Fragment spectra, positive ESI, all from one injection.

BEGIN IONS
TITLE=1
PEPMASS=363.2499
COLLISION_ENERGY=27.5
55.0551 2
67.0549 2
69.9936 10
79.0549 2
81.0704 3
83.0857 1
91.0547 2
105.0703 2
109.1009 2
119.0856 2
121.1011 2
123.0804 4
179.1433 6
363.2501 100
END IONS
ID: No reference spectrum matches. Formula: undetermined. By mass alone: 123.0804 C8H11O+, 119.0856 C9H11+, 109.1009 C8H13+, 91.0547 C7H7+, 81.0704 C6H9+.

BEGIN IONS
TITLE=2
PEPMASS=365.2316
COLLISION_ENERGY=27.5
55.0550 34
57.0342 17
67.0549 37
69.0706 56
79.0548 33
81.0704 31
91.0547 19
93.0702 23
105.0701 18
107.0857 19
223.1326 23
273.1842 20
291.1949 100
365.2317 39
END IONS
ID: Assigned ions: 79.0548 C6H7+, 69.0706 C5H9+, 67.0549 C5H7+, 55.0550 C4H7+. Composition C21H33O5+; not identified further. (p = 0.99).

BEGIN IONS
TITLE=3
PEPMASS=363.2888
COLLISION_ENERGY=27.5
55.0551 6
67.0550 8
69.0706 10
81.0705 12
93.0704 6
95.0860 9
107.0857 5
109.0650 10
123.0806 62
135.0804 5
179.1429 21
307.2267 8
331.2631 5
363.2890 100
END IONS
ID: [M+H]+ of C23H38O3; a weak lead is methyl 11-(3,4-dimethyl-5-pentylfuran-2-yl)undec-10-enoate, CCCCCc1oc(C=CCCCCCCCCC(=O)OC)c(C)c1C or something close to it. Likely class: Fatty Acyls. (p = 0.55).
Ranked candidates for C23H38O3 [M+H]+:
methyl 11-(3,4-dimethyl-5-pentylfuran-2-yl)undec-10-enoate, CCCCCc1oc(C=CCCCCCCCCC(=O)OC)c(C)c1C: 0.55
something else: 0.45

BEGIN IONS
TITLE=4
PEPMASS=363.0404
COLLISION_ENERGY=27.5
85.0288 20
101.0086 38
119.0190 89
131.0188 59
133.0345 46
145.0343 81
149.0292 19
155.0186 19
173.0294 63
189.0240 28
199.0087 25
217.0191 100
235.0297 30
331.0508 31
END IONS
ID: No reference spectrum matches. Formula: undetermined. By mass alone: 85.0288 C4H5O2+.

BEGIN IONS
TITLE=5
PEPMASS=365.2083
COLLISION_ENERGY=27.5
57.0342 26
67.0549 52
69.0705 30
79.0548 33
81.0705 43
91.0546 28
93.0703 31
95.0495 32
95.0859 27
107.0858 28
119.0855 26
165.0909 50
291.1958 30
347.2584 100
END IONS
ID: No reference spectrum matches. Formula: undetermined. By mass alone: 95.0495 C6H7O+, 93.0703 C7H9+, 81.0705 C6H9+, 79.0548 C6H7+, 69.0705 C5H9+.

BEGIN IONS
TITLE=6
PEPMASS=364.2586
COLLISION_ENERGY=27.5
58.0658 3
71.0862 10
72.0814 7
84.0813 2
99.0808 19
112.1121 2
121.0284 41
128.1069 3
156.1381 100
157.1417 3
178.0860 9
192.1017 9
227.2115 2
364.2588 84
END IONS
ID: Peaks explained: 192.1017 C11H14NO2+, 178.0860 C10H12NO2+, 156.1381 C9H18NO+, 121.0284 C7H5O2+, 99.0808 C6H11O+, 71.0862 C5H11+. C20H34N3O3+; most likely C20H33N3O3 as [M+H]+. No structure assigned. (p = 0.73).

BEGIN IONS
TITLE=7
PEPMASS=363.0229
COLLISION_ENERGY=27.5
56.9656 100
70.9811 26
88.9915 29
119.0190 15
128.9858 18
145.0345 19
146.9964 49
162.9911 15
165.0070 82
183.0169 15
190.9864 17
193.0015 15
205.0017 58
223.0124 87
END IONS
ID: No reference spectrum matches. Formula: undetermined.

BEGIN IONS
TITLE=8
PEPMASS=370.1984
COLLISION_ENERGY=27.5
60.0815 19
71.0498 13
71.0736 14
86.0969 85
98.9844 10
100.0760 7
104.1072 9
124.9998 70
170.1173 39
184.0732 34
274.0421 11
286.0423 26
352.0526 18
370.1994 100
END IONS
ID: Best ion formula, uncertain: C15H33NO7P+. (p = 0.61).

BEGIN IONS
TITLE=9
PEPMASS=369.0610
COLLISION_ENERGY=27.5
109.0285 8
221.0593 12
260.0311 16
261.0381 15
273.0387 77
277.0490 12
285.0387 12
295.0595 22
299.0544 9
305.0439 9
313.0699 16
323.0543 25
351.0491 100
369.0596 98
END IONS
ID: Fragments: 299.0544 C16H11O6+, 277.0490 C17H9O4+, 221.0593 C15H9O2+, 109.0285 C6H5O2+. Best ion formula, uncertain: C19H13O8+.

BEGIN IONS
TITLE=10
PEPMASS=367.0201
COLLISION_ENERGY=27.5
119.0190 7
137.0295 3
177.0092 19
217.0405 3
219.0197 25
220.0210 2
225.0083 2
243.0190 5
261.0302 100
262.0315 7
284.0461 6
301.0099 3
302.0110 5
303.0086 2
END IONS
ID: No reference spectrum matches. Candidate ion formulas, none certain: C10H13ClN4O7P+ (70% of fragment height).

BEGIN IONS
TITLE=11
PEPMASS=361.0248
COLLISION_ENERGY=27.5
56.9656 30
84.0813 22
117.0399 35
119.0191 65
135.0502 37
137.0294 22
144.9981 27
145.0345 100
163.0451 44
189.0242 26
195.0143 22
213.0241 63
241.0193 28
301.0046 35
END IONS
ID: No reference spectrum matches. Formula: undetermined. Losses from the precursor: C2H4O2 to 301.0046. By mass alone: 84.0813 C5H10N+.

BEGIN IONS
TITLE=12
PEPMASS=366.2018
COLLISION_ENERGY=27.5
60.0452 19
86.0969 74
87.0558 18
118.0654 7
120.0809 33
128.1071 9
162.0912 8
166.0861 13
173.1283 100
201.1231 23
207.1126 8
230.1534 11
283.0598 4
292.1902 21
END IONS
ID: Fragment formulas: 201.1231 C9H17N2O3+, 173.1283 C8H17N2O2+, 120.0809 C8H10N+, 86.0969 C5H12N+. [M+H]+ of C18H27N3O5; a weak lead is Ser-Leu-Phe, CC(C)CC(NC(=O)C(N)CO)C(=O)NC(Cc1ccccc1)C(=O)O or something close to it. Likely class: Polypeptides. (p = 0.53).
Ranked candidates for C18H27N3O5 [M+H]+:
Ser-Leu-Phe, CC(C)CC(NC(=O)C(N)CO)C(=O)NC(Cc1ccccc1)C(=O)O: 0.26
Ser-Ile-Phe, CCC(C)C(NC(=O)C(N)CO)C(=O)NC(Cc1ccccc1)C(=O)O: 0.07
something else: 0.67

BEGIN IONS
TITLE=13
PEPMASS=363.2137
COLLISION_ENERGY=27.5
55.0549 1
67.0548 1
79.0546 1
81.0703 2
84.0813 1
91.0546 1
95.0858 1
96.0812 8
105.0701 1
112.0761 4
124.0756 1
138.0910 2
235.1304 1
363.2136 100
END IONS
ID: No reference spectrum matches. Formula: undetermined. By mass alone: 138.0910 C8H12NO+, 112.0761 C6H10NO+, 96.0812 C6H10N+, 81.0703 C6H9+, 79.0546 C6H7+.

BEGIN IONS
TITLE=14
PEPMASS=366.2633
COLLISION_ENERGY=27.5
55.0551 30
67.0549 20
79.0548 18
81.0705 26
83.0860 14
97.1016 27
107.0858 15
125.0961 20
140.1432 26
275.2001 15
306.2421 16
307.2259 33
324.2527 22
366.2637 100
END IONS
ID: Composition C21H36NO4+; not identified further. (p = 0.99).

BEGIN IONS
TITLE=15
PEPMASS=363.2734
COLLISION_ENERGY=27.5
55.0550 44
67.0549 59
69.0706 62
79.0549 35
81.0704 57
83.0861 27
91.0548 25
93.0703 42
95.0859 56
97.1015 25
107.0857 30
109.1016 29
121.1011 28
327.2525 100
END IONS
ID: Likely the lipid MG 16:0;O2 (C19H38O6, [M+H]+). (p = 0.79).

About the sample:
Organism listed for the study: Bombax ceiba
MS platform: Q Exactive
Project: Reference metabolome of Bombax ceiba, several tissues, redundant spectra removed
